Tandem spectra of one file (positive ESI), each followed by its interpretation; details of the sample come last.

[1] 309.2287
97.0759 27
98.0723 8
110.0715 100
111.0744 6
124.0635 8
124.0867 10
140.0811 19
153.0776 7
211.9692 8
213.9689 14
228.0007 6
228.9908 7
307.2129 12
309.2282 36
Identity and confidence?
Candidate ion formulas, none certain: C16H29N4O2+, score 0.50. Retention time: 314 s.

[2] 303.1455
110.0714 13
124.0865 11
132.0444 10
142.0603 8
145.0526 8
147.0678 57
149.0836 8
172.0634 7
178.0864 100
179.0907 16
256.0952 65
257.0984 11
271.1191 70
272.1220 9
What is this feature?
Mass differences fit CH4O to 271.1191. Fragments with one fitting formula: 142.0603 C5H8N3O2+. Candidate ion formulas, none certain: C15H19N4O3+, score 0.48. Retention time: 316 s.

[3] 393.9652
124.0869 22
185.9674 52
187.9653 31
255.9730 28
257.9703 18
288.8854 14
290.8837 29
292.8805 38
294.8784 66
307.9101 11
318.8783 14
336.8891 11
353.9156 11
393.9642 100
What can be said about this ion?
Reads as inorganic or metal-containing ion. Estimated probability 0.80. Retention time: 315 s.

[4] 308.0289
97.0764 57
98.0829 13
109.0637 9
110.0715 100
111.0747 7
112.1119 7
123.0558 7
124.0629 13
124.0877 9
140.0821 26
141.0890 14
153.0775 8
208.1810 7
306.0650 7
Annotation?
Fragments with one fitting formula: 97.0764 C5H9N2+. Candidate ion formulas, none certain: C8H11N3O8P+, score 0.12. Retention time: 316 s.

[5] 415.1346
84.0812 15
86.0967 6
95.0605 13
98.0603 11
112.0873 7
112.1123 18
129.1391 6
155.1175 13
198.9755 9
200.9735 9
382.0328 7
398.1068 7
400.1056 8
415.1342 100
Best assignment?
Mass differences fit NH3 to 398.1068. Fragments with one fitting formula: 129.1391 C7H17N2+, 112.1123 C7H14N+, 95.0605 C5H7N2+, 86.0967 C5H12N+, 84.0812 C5H10N+. Retention time: 307 s.

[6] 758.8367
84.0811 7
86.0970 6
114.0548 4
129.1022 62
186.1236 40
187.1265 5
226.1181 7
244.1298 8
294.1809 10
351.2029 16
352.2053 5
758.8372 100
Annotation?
Fragments with one fitting formula: 86.0970 C5H12N+, 84.0811 C5H10N+. Retention time: 303 s.

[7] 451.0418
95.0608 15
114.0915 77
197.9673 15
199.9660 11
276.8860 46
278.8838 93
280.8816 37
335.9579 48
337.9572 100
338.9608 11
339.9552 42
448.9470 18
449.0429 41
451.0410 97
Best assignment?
Reads as inorganic or metal-containing ion. Estimated probability 0.80. Retention time: 318 s.

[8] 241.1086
130.0653 14 C9H8N+
155.0603 16 C10H7N2+
155.1180 4
156.0664 3
157.0762 31 C10H9N2+
158.0791 4
167.0608 3 C11H7N2+
182.0710 2 C11H8N3+
184.0875 2 C11H10N3+
185.0711 3 C11H9N2O+
196.0870 3 C12H10N3+
198.9753 4
200.9734 5
241.1086 100 C13H13N4O+ (precursor)
Identity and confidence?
C13H13N4O+; most likely C13H12N4O as [M+H]+. No structure assigned. Estimated probability 0.88. Retention time: 310 s.
Candidates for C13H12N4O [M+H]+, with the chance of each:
CN1C(=N)NC(=Cc2c[nH]c3ccccc23)C1=O (0.25)
CNc1nc(O)c(C=C2C=Nc3ccccc32)[nH]1 (0.19)
5-isoquinolin-4-yl-2-methyliminoimidazolidin-4-one, CN=C1NC(=O)C(c2cncc3ccccc23)N1 (0.07)
CN1C(=N)NC(=O)C1=Cc1c[nH]c2ccccc12 (0.05)
other (0.44)

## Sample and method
Sample origin: Pseudoceratina (sponge)
Sample metadata: method: C18 reversed phase, positive ESI, Bruker ImpactII Qq-TOF; material: frozen sponge tissue; extract: dichloromethane-methanol (1:1)
Title: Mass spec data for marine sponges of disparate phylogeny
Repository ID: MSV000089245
